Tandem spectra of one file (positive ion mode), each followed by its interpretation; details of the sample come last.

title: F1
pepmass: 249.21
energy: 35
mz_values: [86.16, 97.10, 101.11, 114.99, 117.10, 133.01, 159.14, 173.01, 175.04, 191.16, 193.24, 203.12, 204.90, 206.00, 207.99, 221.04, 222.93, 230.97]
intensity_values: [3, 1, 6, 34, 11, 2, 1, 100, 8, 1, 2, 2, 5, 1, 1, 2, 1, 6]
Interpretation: Best ion formula, uncertain: C13H29O4+. This spectrum alone may not be enough to confirm it. RT = 7.4 min

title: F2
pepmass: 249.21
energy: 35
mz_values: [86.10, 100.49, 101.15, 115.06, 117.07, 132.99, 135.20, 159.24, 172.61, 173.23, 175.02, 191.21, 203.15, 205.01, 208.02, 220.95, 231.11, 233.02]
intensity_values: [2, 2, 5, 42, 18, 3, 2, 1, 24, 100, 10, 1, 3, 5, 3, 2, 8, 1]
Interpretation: Best ion formula, uncertain: C13H29O4+. This spectrum alone may not be enough to confirm it. RT = 7.5 min

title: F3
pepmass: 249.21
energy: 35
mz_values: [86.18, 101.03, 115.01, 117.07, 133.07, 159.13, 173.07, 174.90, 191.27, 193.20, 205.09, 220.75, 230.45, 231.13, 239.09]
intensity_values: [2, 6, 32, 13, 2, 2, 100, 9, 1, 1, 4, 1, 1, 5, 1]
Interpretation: Best ion formula, uncertain: C13H29O4+. This spectrum alone may not be enough to confirm it. RT = 7.3 min

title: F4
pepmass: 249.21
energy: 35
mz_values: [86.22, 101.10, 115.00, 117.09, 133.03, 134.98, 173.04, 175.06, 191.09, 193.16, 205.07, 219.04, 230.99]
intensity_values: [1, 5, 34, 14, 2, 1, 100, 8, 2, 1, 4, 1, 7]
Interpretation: Best ion formula, uncertain: C13H29O4+. This spectrum alone may not be enough to confirm it. RT = 7.4 min

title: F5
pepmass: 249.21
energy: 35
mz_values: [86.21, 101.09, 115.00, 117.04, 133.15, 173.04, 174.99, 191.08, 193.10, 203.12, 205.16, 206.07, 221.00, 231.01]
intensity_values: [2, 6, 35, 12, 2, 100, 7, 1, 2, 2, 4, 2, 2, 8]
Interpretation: Best ion formula, uncertain: C13H29O4+. This spectrum alone may not be enough to confirm it. RT = 7.4 min

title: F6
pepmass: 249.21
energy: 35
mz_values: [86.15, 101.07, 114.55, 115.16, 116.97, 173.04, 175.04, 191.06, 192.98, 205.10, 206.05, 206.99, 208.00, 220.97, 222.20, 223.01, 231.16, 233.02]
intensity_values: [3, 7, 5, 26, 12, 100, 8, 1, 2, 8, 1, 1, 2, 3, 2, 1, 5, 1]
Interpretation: Best ion formula, uncertain: C13H29O4+. This spectrum alone may not be enough to confirm it. RT = 7.5 min

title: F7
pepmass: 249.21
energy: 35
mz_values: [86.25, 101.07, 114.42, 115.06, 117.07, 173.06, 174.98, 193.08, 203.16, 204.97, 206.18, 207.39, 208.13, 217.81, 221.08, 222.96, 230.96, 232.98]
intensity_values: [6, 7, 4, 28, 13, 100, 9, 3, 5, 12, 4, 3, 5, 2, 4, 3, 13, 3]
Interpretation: Best ion formula, uncertain: C13H29O4+. This spectrum alone may not be enough to confirm it. RT = 7.5 min

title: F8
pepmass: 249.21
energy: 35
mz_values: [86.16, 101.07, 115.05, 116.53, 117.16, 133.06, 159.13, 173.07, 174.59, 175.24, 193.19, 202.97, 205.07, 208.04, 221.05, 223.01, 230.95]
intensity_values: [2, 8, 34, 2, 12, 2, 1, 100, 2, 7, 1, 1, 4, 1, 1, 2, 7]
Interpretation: Best ion formula, uncertain: C13H29O4+. This spectrum alone may not be enough to confirm it. RT = 7.3 min

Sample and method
Acquired on: LTQ-FT (Thermo Fisher Scientific)
Sample: blank or medium control
Data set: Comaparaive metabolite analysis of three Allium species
